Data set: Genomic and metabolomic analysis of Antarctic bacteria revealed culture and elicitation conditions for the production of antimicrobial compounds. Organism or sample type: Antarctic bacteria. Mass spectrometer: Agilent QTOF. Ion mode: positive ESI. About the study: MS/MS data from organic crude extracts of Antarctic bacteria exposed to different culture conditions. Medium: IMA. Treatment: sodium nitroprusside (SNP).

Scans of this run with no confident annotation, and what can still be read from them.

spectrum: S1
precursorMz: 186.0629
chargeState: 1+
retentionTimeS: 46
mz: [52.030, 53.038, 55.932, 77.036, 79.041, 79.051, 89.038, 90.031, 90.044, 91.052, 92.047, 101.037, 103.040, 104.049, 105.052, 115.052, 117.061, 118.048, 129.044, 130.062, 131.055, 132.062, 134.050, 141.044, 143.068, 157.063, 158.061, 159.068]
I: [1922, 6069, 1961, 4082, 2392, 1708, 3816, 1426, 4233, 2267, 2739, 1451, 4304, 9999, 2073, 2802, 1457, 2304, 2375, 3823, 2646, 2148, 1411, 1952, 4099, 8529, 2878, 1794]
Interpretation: Small ions: 104.049 C7H6N+.

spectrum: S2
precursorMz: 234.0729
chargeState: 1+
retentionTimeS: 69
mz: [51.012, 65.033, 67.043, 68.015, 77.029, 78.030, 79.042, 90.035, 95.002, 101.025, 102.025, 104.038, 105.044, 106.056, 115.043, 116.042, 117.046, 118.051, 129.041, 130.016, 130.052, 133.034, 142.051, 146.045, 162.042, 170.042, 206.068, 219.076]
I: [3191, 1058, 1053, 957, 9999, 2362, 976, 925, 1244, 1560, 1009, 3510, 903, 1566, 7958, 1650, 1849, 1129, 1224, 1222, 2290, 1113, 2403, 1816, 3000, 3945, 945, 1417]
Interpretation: Tentative composition C12H12NO4+. This scan alone may not settle the call. Some main peaks are unassigned, so the spectrum may be mixed.

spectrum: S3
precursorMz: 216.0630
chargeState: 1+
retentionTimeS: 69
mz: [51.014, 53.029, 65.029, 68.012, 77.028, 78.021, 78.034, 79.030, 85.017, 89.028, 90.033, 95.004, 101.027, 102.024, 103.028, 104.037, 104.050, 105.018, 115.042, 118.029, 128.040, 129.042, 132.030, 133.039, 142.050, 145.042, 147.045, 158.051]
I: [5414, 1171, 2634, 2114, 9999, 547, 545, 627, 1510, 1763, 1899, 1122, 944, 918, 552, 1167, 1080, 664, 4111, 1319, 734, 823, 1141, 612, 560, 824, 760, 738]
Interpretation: Composition C12H10NO3+; not identified further. This scan alone may not settle the call. Some main peaks are unassigned, so the spectrum may be mixed.

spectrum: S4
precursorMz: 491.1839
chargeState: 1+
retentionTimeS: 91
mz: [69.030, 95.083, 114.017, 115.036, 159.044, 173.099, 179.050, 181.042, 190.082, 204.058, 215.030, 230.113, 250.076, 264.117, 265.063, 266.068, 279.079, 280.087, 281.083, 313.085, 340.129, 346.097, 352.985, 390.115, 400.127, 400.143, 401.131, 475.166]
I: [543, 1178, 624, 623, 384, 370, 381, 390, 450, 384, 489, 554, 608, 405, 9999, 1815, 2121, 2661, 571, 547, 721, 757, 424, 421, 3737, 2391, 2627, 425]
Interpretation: Small ions: 114.017 C4H4NO3+. Candidate ion formulas, none certain: C18H32N2NaO12+, score 0.09.

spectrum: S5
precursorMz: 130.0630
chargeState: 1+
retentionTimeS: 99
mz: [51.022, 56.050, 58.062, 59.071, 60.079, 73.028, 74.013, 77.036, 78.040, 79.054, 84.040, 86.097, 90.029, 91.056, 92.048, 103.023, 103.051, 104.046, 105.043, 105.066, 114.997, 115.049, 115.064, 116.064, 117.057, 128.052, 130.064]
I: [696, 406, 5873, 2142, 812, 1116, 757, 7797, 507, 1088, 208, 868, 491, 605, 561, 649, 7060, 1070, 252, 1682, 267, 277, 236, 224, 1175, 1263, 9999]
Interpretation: Losses from the precursor: HCN to 103.051. Small ions: 73.028 C3H5O2+, 56.050 C3H6N+.

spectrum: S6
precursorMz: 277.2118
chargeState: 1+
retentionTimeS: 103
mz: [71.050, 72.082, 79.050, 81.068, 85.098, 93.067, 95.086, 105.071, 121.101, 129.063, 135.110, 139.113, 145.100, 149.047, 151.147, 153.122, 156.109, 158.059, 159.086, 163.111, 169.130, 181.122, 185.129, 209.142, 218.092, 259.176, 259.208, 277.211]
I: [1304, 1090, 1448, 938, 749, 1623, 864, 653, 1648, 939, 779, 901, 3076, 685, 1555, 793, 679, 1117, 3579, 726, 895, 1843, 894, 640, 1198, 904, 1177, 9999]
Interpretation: Small ions: 95.086 C7H11+, 72.082 C4H10N+, 71.050 C4H7O+.

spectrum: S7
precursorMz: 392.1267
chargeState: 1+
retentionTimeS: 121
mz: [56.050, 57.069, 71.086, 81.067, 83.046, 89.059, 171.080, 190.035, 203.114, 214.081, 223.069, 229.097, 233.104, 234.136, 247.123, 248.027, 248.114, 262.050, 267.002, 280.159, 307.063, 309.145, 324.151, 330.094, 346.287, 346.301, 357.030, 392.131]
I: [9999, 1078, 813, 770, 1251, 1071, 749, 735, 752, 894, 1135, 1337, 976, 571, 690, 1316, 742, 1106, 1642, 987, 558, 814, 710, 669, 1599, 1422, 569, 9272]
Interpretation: Small ions: 89.059 C4H9O2+, 71.086 C5H11+, 57.069 C4H9+, 56.050 C3H6N+. Candidate ion formulas, none certain: C16H21F3N3O3S+, score 0.21.

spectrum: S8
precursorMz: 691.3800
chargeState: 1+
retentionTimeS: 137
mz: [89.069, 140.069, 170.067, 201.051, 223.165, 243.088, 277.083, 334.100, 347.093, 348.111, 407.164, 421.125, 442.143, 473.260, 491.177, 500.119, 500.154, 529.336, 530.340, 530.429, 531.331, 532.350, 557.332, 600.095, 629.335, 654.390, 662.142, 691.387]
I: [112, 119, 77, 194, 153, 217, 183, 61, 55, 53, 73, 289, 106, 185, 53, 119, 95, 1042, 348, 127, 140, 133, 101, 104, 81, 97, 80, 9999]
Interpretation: Tentative composition C32H60NaO14+. This scan alone may not settle the call. Estimated probability 0.59.
Assigned peaks: 691.387 = C32H60NaO14+ precursor; 491.177 = C19H32NaO13+; 473.260 = C20H41O12+; 243.088 = C11H15O6+; 223.165 = C12H24NaO2+

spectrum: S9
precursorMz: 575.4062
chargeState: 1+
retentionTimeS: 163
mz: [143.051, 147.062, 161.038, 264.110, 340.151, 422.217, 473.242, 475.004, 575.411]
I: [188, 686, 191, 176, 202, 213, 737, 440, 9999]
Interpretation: Tentative composition C29H60NaO9+. This ion alone may not settle the call.

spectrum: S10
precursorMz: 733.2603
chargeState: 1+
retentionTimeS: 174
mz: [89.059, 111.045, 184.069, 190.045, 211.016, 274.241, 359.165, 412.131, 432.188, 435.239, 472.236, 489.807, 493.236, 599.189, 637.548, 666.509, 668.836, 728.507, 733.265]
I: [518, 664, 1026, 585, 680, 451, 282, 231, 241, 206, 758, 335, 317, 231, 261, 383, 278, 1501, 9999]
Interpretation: Small ions: 111.045 C6H7O2+, 89.059 C4H9O2+. Possible markers: 89.059 (polyethylene glycol unit).

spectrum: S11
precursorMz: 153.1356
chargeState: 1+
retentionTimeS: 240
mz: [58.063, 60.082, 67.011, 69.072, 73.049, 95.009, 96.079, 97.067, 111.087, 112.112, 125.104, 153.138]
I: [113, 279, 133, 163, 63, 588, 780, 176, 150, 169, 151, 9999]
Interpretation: Losses from the precursor: C2H4 to 125.104. Small ions: 60.082 C3H10N+.
